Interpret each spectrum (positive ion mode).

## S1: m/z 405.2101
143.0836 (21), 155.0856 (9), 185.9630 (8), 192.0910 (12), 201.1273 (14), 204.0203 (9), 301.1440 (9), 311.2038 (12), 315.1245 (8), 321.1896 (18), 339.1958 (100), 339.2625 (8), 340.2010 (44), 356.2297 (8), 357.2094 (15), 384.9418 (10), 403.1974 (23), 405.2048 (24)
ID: Ion C23H33O4S+, likely [M+H]+ of C23H32O4S; structure open. Class: Steroids and steroid derivatives. Observed at 3.5 min.
Chance of each structure for C23H32O4S [M+H]+: 6-hydroxy-7-(thiomethyl)spironolactone, CSC1C(O)C2=CC(=O)CCC2(C)C2CCC3(C)C(CCC34CCC(=O)O4)C12: 0.44; CC(=O)SC1CC2=CC(=O)CCC2(C)C2CCC3(C)C(C(C)=O)CC(O)C3C12: 0.04; other: 0.52
Peak formulas, by exact mass: 357.2094 C22H29O4+; 339.1958 C22H27O3+; 321.1896 C19H29O2S+; 301.1440 C18H21O4+; 201.1273 C14H17O+; 155.0856 C12H11+

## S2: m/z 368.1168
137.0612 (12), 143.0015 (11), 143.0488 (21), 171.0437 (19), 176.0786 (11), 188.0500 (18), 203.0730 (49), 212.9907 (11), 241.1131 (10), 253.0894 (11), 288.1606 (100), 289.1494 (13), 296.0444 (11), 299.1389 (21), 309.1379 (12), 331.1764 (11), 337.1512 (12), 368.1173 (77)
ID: Ion C17H22NO6S+, likely [M+H]+ of C17H21NO6S; structure open. This scan alone may not settle the call. Observed at 3.7 min.
Chance of each structure for C17H21NO6S [M+H]+: COc1cc(C=CC=CC(=O)N2CCCCC2)ccc1OS(=O)(=O)O (in silico): 0.19; other: 0.81
Peak formulas, by exact mass: 368.1173 C17H22NO6S+ (precursor); 288.1606 C17H22NO3+; 253.0894 C13H17O3S+; 241.1131 C12H19NO2S+•; 203.0730 C15H9N+•; 143.0488 C10H7O+; 143.0015 C2H7O5S+; 137.0612 C8H9O2+

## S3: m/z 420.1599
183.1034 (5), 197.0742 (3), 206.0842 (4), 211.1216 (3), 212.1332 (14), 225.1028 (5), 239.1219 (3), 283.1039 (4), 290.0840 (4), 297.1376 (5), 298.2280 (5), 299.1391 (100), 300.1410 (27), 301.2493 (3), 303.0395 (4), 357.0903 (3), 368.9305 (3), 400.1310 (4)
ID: Formula candidates: C20H26N3O5S+ 0.35. Observed at 3.7 min.

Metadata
Species: Homo sapiens
MS platform: maXis 4G
Study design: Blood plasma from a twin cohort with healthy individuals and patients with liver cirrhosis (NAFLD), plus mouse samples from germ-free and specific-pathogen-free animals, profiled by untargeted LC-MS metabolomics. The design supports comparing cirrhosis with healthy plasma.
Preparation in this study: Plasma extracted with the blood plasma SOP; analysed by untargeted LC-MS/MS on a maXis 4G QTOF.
Material: blood plasma
Clinical group: liver cirrhosis
Project: Nobel twin study blood plasma
Keywords: blood, serum, twins, NAFLD, Cirrhosis
Repository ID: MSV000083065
